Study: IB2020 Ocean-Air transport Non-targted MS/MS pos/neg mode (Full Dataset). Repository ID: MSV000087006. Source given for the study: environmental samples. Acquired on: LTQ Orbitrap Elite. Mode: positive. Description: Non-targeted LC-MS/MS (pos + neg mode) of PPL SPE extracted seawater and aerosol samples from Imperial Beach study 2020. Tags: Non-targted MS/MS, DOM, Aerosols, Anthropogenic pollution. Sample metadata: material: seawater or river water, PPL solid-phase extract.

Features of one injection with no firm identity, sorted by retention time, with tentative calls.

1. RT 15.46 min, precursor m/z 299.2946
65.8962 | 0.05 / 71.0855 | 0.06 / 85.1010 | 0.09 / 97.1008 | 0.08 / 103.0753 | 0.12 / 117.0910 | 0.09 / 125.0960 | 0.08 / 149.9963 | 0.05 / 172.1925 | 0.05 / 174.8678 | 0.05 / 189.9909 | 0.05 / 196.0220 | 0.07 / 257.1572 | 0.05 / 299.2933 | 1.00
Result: Ion C19H39O2+, likely [M+H]+ of C19H38O2; structure open.
Candidates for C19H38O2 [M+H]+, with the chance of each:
Methyl stearate, CCCCCCCCCCCCCCCCCC(=O)OC (0.36)
Tetradecyl pentanoate, CCCCCCCCCCCCCCOC(=O)CCCC (0.04)
other (0.60)
Peak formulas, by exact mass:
71.0855: C5H11+
85.1010: C6H13+
97.1008: C7H13+
103.0753: C5H11O2+
117.0910: C6H13O2+
125.0960: C8H13O+
299.2933: C19H39O2+ precursor

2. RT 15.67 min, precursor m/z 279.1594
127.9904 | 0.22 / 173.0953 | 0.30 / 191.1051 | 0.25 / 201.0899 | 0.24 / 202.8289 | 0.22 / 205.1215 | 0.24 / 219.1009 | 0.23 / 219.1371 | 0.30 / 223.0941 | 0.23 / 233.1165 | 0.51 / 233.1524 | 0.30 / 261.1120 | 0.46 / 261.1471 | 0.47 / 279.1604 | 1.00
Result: Tentative composition C16H23O4+.
Peak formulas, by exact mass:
173.0953: C12H13O+
191.1051: C12H15O2+ (C4H8O2 lost)
201.0899: C13H13O2+ (C3H10O2 lost)
205.1215: C13H17O2+ (C3H6O2 lost)
219.1009: C13H15O3+ (C3H8O lost)
219.1371: C14H19O2+ (C2H4O2 lost)
233.1165: C14H17O3+ (C2H6O lost)
233.1524: C15H21O2+ (CH2O2 lost)
261.1471: C16H21O3+ (H2O lost)
279.1604: C16H23O4+ precursor

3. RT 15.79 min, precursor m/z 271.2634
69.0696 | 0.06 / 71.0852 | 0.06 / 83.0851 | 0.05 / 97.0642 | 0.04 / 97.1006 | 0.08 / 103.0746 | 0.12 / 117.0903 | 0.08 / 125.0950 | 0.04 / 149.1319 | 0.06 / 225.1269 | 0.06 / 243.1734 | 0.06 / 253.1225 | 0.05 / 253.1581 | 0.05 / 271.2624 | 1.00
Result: Tentative composition C17H35O2+.
Peak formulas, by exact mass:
69.0696: C5H9+
71.0852: C5H11+
83.0851: C6H11+
97.0642: C6H9O+
97.1006: C7H13+
103.0746: C5H11O2+
117.0903: C6H13O2+
125.0950: C8H13O+
149.1319: C11H17+
271.2624: C17H35O2+ precursor

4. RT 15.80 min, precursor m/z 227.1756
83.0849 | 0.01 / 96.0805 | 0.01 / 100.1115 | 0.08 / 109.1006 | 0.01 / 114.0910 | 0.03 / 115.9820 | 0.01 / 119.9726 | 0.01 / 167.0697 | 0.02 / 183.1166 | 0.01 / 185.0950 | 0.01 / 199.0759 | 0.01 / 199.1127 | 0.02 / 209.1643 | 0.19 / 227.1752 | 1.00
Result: The ion is C12H23N2O2+. This scan alone may not settle the call.
Peak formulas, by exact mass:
83.0849: C6H11+
96.0805: C6H10N+
100.1115: C6H14N+
109.1006: C8H13+
114.0910: C6H12NO+
209.1643: C12H21N2O+ (H2O lost)
227.1752: C12H23N2O2+ precursor

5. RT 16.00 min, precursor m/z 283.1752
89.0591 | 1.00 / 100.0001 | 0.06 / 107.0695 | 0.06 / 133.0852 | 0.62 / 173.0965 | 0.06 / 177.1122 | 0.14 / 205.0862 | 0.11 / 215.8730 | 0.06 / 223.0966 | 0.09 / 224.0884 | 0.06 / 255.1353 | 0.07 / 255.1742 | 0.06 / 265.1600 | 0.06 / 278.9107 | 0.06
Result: Formula candidates: C12H27O7+ 0.52. The first would be C12H26O7 as [M+H]+. If C12H27O7+: main product ions: 177.1122 C8H17O4+, 133.0852 C6H13O3+, 107.0695 C4H11O3+, 89.0591 C4H9O2+.
